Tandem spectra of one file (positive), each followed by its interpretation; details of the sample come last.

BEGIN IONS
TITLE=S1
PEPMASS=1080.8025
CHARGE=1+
57.0341 11 C3H5O+
59.0497 100 C3H7O+
87.0442 3
99.0805 3
115.0754 10 C6H11O2+
117.0912 31 C6H13O2+
175.1331 11 C9H19O3+
233.1753 3
403.9615 2
876.8602 2
END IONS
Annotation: [M+NH4]+ of C54H110O19; best candidate, uncertain: CC(O)COC(C)COC(C)COC(C)COC(C)COC(C)COC(C)COC(C)COC(C)COC(C)COC(C)COC(C)COC(C)COC(C)COC(C)COC(C)COC(C)COC(C)CO. Class: Organooxygen compounds. This scan alone may not settle the call. tR 4.9 min.
Candidates for C54H110O19 [M+NH4]+, with the chance of each: CC(O)COC(C)COC(C)COC(C)COC(C)COC(C)COC(C)COC(C)COC(C)COC(C)COC(C)COC(C)COC(C)COC(C)COC(C)COC(C)COC(C)COC(C)CO 51% | other 49%

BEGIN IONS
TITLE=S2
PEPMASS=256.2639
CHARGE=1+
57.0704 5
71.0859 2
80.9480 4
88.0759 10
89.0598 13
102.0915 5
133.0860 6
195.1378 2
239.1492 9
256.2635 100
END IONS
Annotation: Ion formula C16H34NO+; adduct and structure open. tR 4.9 min.

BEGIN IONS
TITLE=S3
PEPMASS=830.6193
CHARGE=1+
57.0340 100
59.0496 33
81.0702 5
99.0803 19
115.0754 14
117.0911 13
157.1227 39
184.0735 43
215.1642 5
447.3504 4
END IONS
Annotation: Small ions: 157.1227 C9H17O2+, 59.0496 C3H7O+, 57.0340 C3H5O+. Formula: undetermined. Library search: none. tR 4.9 min.

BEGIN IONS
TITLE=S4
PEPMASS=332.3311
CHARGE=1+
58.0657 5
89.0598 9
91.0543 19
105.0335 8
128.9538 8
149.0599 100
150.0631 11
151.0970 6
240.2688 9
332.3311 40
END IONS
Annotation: Ion formula C23H42N+; adduct and structure open. Much of the strong signal is not assigned to this ion. tR 4.9 min.

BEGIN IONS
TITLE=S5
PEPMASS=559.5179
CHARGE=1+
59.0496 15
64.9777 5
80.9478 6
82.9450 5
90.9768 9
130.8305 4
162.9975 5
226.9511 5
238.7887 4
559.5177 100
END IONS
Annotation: Likely inorganic or metal-containing ion. tR 5.0 min.

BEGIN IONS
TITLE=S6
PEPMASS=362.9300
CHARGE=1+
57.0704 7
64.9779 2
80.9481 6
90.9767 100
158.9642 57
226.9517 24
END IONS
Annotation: Reads as salt cluster ion (C2H9O10SNa6+). tR 4.9 min.

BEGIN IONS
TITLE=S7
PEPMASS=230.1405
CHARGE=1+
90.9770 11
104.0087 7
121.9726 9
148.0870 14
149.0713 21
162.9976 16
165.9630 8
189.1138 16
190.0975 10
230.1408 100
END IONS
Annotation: Ion formula probably C12H16N5+. tR 4.9 min.

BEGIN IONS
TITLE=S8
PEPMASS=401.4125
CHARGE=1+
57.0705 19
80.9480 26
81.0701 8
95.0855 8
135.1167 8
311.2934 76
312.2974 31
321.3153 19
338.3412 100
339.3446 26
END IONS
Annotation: Small ions: 135.1167 C10H15+, 95.0855 C7H11+, 81.0701 C6H9+, 57.0705 C4H9+. Formula: undetermined. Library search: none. tR 5.0 min.

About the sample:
Acquired on: Q Exactive
Sample: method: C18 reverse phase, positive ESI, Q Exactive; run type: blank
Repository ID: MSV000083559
